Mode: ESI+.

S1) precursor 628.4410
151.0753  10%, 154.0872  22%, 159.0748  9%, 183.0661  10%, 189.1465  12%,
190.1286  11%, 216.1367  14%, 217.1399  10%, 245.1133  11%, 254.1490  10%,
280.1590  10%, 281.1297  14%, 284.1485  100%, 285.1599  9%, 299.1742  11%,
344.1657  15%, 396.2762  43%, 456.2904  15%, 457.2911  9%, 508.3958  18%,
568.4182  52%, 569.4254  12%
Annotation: Mass differences fit C2H4O2 to 568.4182. Fragments with one fitting formula: 159.0748 C6H11N2O3+, 151.0753 C9H11O2+. RT = 9.7 min

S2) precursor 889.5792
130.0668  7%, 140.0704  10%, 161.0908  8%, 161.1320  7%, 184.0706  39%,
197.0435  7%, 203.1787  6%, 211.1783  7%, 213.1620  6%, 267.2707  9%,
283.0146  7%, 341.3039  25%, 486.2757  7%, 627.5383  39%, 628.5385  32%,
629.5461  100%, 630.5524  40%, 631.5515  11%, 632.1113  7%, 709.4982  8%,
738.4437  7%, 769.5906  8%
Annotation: Fragments with one fitting formula: 161.1320 C12H17+, 161.0908 C6H13N2O3+, 140.0704 C7H10NO2+. RT = 9.0 min

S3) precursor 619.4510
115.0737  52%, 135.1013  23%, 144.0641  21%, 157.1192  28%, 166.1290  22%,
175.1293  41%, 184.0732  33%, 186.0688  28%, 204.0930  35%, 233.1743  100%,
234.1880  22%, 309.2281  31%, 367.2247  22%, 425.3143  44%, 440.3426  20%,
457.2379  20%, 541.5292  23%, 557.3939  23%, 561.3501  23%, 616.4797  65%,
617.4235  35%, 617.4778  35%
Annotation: Fragments with one fitting formula: 144.0641 C6H10NO3+, 135.1013 C6H15O3+. RT = 8.7 min

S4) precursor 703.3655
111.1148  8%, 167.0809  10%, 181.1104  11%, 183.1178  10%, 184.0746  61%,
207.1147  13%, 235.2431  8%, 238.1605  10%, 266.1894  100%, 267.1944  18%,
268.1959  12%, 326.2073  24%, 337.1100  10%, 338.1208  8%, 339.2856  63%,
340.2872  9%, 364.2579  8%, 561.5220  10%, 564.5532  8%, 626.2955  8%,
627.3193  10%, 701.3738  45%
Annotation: No confident match or formula. RT = 6.3 min

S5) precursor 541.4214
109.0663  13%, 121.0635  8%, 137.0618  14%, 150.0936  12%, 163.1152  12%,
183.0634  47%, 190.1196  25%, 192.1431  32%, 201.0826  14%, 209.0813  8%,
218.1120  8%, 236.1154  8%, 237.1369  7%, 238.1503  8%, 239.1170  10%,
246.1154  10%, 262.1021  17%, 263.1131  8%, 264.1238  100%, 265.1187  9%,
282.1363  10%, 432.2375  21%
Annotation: Unassigned. RT = 9.5 min

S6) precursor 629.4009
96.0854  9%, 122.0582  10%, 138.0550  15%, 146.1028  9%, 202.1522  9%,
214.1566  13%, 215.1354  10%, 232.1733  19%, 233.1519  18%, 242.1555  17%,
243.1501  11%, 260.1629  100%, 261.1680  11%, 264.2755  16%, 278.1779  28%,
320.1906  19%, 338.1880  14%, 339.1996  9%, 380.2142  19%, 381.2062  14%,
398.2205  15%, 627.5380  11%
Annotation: Fragments with one fitting formula: 138.0550 C7H8NO2+. RT = 8.0 min

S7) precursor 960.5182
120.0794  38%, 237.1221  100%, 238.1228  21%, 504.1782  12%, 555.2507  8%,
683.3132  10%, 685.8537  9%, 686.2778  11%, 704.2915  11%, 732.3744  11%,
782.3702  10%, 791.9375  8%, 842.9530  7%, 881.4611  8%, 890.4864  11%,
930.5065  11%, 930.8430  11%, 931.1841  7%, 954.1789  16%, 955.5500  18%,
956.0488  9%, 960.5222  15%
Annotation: Mass differences fit CH2O to 930.5065. Fragments with one fitting formula: 120.0794 C8H10N+. RT = 7.9 min

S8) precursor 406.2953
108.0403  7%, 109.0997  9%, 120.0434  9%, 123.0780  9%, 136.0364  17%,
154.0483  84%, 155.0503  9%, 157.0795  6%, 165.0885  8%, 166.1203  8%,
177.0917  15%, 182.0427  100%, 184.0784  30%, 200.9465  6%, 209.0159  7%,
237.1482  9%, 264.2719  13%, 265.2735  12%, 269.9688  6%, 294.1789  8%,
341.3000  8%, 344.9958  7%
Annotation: Best ion formula, uncertain: C24H40NO4+. A better scan would help confirm this. Estimated probability 0.69. RT = 9.8 min

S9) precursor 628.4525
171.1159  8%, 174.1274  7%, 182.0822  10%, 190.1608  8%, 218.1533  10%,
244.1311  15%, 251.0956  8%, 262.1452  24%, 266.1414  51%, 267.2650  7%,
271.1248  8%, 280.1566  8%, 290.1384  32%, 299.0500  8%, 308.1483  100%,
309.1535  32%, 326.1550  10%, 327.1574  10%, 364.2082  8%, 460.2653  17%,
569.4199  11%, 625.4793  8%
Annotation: Fragments with one fitting formula: 174.1274 C12H16N+, 171.1159 C13H15+. RT = 9.4 min

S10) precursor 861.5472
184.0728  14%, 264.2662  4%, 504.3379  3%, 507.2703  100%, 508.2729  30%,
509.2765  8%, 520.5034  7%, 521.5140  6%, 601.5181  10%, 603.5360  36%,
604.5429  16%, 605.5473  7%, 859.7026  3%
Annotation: Tentatively the lipid PI 36:3 (C45H81O13P, [M+H]+). A better scan would help confirm this. Estimated probability 0.68. RT = 8.0 min

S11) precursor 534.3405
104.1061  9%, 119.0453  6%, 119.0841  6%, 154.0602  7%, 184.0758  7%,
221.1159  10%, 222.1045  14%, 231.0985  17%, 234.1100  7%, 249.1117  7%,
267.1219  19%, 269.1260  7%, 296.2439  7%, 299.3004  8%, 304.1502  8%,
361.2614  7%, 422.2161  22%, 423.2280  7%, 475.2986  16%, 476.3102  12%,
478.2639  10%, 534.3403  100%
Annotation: Fragments with one fitting formula: 119.0841 C9H11+, 104.1061 C5H14NO+. RT = 8.5 min

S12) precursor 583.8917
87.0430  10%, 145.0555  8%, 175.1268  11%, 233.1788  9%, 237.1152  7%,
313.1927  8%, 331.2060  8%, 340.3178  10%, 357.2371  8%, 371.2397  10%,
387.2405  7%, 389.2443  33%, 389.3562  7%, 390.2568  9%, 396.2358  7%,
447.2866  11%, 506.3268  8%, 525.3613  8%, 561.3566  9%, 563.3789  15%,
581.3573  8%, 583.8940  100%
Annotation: Fragments with one fitting formula: 87.0430 C4H7O2+. RT = 8.2 min

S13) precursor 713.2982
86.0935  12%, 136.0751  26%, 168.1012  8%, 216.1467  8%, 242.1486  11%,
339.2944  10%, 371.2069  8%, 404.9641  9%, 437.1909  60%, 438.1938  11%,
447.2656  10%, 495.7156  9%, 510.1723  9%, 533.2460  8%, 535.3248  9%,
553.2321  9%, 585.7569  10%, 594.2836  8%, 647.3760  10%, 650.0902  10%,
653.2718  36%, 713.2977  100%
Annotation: Fragments with one fitting formula: 136.0751 C8H10NO+. RT = 6.1 min

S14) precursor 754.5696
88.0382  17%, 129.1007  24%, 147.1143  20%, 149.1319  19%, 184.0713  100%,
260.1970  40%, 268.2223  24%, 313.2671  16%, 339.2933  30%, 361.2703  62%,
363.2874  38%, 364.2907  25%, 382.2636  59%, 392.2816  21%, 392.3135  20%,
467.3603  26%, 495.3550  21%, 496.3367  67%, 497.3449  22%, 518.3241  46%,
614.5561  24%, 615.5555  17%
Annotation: Best ion formula, uncertain: C43H81NO7P+. A better scan would help confirm this. Estimated probability 0.75. RT = 6.6 min

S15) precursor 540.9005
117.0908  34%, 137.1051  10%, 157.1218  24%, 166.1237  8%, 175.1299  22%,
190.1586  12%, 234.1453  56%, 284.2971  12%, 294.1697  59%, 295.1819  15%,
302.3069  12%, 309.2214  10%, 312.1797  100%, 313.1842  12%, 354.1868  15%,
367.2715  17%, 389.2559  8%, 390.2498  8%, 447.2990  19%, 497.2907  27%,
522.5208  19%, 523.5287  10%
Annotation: Fragments with one fitting formula: 157.1218 C9H17O2+, 117.0908 C6H13O2+. RT = 7.9 min

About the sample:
Species: Homo sapiens
Acquired on: maXis
Run details: method: Bruker maXis Impact II, C18 reversed-phase LC-MS/MS; extract: ethyl acetate and methanol; material: sputum; clinical group: cystic fibrosis
Project: Longitudinal CF Sputum Samples
Keywords: Cystic Fibrosis
MassIVE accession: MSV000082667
